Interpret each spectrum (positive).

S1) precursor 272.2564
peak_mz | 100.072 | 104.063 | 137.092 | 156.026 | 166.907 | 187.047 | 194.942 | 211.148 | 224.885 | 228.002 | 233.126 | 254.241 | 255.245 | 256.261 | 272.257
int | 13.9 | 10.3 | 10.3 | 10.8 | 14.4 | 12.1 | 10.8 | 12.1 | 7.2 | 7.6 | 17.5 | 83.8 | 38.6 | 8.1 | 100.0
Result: The ion is C16H34NO2+. This scan alone may not settle the call. Some main peaks are unassigned, so the spectrum may be mixed. Observed at 209 s.

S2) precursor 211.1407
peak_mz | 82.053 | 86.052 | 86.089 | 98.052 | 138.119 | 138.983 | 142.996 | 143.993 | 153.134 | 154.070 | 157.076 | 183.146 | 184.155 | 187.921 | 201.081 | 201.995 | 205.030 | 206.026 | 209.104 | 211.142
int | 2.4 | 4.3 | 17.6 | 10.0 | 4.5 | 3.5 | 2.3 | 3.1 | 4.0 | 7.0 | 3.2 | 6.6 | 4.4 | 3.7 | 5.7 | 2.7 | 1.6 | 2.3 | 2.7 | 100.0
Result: Neutral losses: CO to 183.146. Observed at 264 s.

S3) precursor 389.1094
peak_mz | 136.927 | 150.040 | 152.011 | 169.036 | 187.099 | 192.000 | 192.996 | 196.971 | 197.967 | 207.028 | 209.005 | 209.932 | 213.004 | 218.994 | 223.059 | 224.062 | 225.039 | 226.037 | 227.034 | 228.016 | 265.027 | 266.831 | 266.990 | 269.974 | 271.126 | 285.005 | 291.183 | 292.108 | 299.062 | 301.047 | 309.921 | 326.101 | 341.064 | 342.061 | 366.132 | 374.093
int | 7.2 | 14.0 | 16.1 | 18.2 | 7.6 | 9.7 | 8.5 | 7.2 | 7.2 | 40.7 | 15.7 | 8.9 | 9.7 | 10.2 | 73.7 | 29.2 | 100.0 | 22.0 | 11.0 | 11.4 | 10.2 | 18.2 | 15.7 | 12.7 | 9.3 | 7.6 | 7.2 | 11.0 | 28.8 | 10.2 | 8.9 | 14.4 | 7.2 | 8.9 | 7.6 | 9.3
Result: Ion formula probably C20H16F3N2O3+. This scan alone may not settle the call. Observed at 307 s.
Fragment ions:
  301.047 = C17H8F3O2+
  223.059 = C12H8F3N+•
  207.028 = C11H4F3N+•

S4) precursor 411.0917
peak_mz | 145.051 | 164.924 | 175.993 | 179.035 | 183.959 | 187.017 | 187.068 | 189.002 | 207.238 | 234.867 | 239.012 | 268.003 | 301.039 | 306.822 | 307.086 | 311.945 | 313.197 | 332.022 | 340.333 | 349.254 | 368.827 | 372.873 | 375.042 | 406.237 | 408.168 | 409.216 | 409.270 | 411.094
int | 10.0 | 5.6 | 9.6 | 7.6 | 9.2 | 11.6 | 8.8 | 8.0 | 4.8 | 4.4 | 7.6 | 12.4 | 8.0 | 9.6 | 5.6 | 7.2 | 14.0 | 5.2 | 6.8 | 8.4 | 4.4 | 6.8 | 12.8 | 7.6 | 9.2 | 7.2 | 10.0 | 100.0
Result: Ion formula probably C20H15F3N2NaO3+. This ion alone may not settle the call. Observed at 307 s.

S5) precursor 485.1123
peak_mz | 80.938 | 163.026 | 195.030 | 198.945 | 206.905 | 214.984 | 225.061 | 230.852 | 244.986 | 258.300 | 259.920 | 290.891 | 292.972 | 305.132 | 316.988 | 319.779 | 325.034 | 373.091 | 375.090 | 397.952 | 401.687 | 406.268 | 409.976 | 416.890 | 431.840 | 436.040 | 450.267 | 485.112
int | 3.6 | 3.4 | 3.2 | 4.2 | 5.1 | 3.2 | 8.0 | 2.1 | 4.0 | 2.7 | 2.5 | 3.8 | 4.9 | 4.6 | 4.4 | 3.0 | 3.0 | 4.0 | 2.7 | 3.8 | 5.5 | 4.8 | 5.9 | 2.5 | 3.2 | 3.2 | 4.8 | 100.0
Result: Ion formula probably C23H21F3N2NaO3S+. This ion alone may not settle the call. Observed at 356 s.

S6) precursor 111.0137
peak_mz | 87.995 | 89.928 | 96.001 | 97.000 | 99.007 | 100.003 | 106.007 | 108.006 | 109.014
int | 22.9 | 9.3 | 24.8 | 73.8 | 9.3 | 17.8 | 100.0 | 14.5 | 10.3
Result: Not annotated. Observed at 357 s.

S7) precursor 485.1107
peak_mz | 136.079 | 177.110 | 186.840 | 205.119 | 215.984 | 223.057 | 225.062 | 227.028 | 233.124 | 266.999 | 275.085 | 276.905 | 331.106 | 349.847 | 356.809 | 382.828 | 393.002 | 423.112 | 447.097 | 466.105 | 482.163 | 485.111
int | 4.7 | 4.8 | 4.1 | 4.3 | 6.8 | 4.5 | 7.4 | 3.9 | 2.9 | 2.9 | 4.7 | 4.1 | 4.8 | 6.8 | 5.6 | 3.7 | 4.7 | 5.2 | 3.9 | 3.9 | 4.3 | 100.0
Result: Ion formula probably C23H21F3N2NaO3S+. This ion alone may not settle the call. Observed at 357 s.
Fragment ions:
  485.111 = precursor
  136.079 = C5H14NOS+

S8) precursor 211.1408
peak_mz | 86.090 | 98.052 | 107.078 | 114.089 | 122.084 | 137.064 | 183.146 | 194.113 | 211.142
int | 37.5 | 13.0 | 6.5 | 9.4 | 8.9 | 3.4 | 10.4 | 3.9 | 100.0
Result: Neutral losses: NH3 to 194.113, CO to 183.146. Observed at 454 s.

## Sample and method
Study organism: Homo sapiens
MS platform: maXis
Study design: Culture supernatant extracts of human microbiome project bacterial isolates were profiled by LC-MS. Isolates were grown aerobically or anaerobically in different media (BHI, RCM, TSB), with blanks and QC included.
This injection: setting: aerobic; strain: Enterococcus faecalis HH22; material: culture supernatant; extract: SPE, 100% methanol elution; method: C18 reverse phase, positive ESI, maXis Impact HD; medium: tryptic soy broth
Study: HMP cultures full set
